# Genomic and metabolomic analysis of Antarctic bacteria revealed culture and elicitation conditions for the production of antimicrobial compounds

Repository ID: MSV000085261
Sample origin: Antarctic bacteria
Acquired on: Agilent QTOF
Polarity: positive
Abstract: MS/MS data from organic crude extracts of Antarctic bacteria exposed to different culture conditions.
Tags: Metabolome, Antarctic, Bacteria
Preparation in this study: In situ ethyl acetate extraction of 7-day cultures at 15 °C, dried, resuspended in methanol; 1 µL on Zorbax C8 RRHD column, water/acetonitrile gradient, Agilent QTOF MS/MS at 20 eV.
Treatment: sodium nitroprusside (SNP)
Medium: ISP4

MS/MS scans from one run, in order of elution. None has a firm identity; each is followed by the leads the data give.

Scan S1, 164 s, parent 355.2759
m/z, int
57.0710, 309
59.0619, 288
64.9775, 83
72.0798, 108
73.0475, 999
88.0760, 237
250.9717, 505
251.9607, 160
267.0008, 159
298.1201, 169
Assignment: Likely siloxane background ion. This scan alone may not settle the call. Estimated probability 0.93.

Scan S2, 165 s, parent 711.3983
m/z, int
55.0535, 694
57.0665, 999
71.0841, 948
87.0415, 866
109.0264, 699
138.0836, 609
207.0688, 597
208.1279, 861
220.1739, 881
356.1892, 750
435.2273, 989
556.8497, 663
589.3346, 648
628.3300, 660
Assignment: Fragments with one fitting formula: 71.0841 C5H11+, 55.0535 C4H7+.

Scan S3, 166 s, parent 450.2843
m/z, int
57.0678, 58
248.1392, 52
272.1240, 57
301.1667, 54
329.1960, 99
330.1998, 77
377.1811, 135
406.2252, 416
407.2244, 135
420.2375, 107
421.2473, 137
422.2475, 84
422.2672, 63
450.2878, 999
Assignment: Ion formula probably C31H36N3+. This scan alone may not settle the call.

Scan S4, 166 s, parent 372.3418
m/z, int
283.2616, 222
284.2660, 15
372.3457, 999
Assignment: [M]+ of C22H46NO3; a weak lead is 2-hexadecanoyloxyethyl-(2-hydroxyethyl)-dimethylazanium, CCCCCCCCCCCCCCCC(=O)OCC[N+](C)(C)CCO or something close to it. This scan alone may not settle the call. Estimated probability 0.59.
Candidates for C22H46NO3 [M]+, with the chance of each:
  2-hexadecanoyloxyethyl-(2-hydroxyethyl)-dimethylazanium, CCCCCCCCCCCCCCCC(=O)OCC[N+](C)(C)CCO (0.59)
  something else (0.41)
Peaks:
  283.2616 C18H35O2+ loss of C4H11NO
  372.3457 precursor

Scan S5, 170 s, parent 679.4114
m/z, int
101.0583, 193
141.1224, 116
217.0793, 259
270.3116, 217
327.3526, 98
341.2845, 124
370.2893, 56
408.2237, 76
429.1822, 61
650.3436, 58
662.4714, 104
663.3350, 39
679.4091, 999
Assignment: Ion formula probably C39H60NaO8+. This ion alone may not settle the call.

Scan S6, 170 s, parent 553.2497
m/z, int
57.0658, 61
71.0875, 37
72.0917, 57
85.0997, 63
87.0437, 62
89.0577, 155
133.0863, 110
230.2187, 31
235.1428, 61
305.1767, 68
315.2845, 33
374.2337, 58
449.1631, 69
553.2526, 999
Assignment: Fragments with one fitting formula: 87.0437 C4H7O2+, 85.0997 C6H13+.

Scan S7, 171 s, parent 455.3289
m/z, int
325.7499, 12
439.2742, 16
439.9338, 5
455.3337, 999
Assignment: Ion formula probably C24H48NaO6+. This scan alone may not settle the call.

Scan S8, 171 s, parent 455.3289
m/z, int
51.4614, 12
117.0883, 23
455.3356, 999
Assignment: Ion formula probably C24H48NaO6+. This scan alone may not settle the call.

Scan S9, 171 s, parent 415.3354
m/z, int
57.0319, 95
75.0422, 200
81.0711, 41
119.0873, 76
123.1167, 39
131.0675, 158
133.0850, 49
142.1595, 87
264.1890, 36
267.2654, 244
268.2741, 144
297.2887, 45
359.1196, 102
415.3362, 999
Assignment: Fragments with one fitting formula: 142.1595 C9H20N+, 123.1167 C9H15+, 81.0711 C6H9+, 75.0422 C3H7O2+, 57.0319 C3H5O+.

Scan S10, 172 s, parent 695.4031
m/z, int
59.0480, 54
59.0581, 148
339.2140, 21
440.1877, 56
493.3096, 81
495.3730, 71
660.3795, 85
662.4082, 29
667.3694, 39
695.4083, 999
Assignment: Mass differences fit C2H4 to 667.3694. Fragments with one fitting formula: 59.0480 C3H7O+.

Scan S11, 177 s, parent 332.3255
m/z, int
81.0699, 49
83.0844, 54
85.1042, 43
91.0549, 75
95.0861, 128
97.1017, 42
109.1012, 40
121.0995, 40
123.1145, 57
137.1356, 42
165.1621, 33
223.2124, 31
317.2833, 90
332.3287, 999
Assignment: Fragments with one fitting formula: 109.1012 C8H13+, 97.1017 C7H13+, 95.0861 C7H11+, 83.0844 C6H11+, 81.0699 C6H9+.

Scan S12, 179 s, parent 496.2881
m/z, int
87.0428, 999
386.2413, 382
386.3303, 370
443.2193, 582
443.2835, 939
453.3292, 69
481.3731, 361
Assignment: Ion formula probably C28H44NNaO3P+. This ion alone may not settle the call.

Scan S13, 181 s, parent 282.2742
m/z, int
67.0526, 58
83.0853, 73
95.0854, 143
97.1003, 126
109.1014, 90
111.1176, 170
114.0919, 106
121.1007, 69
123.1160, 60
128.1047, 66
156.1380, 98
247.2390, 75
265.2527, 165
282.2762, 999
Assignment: Mass differences fit H2O + NH3 to 247.2390.

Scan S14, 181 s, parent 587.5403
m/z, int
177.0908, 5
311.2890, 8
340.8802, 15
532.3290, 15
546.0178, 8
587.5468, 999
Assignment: Ion formula probably C36H72N2NaO2+. This ion alone may not settle the call.

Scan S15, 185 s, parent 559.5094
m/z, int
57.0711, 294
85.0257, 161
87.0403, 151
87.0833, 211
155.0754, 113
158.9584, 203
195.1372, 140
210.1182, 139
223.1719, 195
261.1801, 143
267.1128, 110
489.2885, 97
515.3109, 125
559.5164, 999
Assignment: Fragments with one fitting formula: 57.0711 C4H9+.

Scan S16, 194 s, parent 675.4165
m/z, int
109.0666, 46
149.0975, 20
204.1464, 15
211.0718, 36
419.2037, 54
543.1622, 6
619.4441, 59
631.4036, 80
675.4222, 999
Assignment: Ion formula probably C40H60NaO7+. This scan alone may not settle the call.

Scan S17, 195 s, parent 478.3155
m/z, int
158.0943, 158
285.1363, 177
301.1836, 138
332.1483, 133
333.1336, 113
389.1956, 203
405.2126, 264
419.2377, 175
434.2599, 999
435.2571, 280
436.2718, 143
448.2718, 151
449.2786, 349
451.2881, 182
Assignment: Likely CCN=C1C=CC(=C(c2ccc(N(CC)CC)cc2)c2ccc(N(CC)CC)cc2)c2ccccc21 (C33H39N3, [M+H]+). Estimated probability 0.70.
Candidates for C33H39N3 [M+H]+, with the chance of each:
  CCN=C1C=CC(=C(c2ccc(N(CC)CC)cc2)c2ccc(N(CC)CC)cc2)c2ccccc21 (0.70)
  something else (0.30)
Peaks:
  158.0943 C11H12N+
  285.1363 C20H17N2+
  434.2599 C30H32N3+ loss of C3H8
  436.2718 C30H34N3+ loss of C3H6
  448.2718 C31H34N3+ loss of C2H6

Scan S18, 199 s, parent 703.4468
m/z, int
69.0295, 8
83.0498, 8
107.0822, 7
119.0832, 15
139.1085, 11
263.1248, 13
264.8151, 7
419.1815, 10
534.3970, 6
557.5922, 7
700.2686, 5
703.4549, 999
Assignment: Likely formula C42H64O7 ([M+Na]+, ion C42H64NaO7+). This scan alone may not settle the call. Estimated probability 0.71.
Candidates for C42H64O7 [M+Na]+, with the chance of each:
  CCCCCCCCCCCCCCCCCC(=O)OCC(O)C1OC(c2ccc(C)c(C)c2)OC2COC(c3ccc(C)c(C)c3)OC21 (0.31)
  something else (0.69)
Peaks:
  69.0295 C2H6NaO+
  83.0498 C5H7O+
  139.1085 C7H16NaO+
  419.1815 C24H28NaO5+
  703.4549 precursor

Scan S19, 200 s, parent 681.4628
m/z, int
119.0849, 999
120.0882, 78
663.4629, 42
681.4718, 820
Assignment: Ion formula probably C35H70O10P+.
Peaks:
  119.0849 C9H11+
  663.4629 C35H68O9P+ loss of H2O
  681.4718 precursor

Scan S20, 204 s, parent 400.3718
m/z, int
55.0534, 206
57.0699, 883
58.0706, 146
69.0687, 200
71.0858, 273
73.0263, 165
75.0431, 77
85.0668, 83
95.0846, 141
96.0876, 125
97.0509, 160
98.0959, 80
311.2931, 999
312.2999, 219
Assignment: Fragments with one fitting formula: 98.0959 C6H12N+, 75.0431 C3H7O2+, 71.0858 C5H11+, 69.0687 C5H9+, 57.0699 C4H9+, 55.0534 C4H7+.

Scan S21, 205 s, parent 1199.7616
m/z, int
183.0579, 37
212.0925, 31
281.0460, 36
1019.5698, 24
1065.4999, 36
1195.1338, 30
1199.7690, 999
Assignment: The ion is C73H108NaO12+. This scan alone may not settle the call.

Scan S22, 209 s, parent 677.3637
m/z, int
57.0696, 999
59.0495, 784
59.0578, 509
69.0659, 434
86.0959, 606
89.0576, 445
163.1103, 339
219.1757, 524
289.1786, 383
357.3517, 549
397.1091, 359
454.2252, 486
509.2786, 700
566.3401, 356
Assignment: Ion formula probably C41H49N4O5+. This scan alone may not settle the call. Estimated probability 0.68.
Peaks:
  57.0696 C4H9+
  59.0495 C3H7O+
  86.0959 C5H12N+
  163.1103 C11H15O+
  219.1757 C15H23O+
  289.1786 C18H25O3+
  397.1091 C25H17O5+
  454.2252 C32H28N3+
  566.3401 C36H44N3O3+

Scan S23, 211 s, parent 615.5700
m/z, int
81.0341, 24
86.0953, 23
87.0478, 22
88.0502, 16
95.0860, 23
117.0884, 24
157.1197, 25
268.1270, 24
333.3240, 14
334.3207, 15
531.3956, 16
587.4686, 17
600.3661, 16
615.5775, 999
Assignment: Fragments with one fitting formula: 95.0860 C7H11+, 86.0953 C5H12N+. Possible markers: 86.0953 (leucine or isoleucine immonium).

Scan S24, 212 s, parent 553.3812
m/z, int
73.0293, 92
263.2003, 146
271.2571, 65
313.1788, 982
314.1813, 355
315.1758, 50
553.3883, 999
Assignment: Ion formula probably C30H58NaO5S+. Estimated probability 0.71.
Candidates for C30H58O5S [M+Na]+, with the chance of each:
  Didodecyl 3,3'-sulphinylbispropionate, CCCCCCCCCCCCOC(=O)CC[S+]([O-])CCC(=O)OCCCCCCCCCCCC (0.37)
  something else (0.63)
Peaks:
  73.0293 C3H5O2+
  263.2003 C17H27O2+
  313.1788 C15H30NaO3S+
  553.3883 precursor

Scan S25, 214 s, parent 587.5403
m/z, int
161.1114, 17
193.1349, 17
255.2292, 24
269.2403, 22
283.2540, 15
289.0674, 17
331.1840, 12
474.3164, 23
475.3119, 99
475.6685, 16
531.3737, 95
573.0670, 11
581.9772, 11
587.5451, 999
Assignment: Ion formula probably C36H72N2NaO2+. This ion alone may not settle the call.

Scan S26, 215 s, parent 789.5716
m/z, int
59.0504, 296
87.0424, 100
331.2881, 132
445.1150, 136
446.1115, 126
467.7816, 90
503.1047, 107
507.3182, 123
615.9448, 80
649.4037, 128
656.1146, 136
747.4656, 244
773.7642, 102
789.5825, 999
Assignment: Fragments with one fitting formula: 87.0424 C4H7O2+, 59.0504 C3H7O+.

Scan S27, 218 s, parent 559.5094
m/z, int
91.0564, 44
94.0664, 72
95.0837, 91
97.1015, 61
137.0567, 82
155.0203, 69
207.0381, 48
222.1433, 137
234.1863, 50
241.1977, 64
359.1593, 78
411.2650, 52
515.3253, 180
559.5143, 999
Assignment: The ion is C34H68N2NaO2+. This ion alone may not settle the call.

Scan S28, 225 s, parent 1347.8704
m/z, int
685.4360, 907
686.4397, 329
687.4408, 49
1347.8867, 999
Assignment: The ion is C84H126NaO8P2+. This ion alone may not settle the call. Some main peaks are unassigned, so the spectrum may be mixed.

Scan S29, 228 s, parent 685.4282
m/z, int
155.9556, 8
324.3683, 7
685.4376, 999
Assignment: The ion is C42H63NaO4P+. This ion alone may not settle the call.
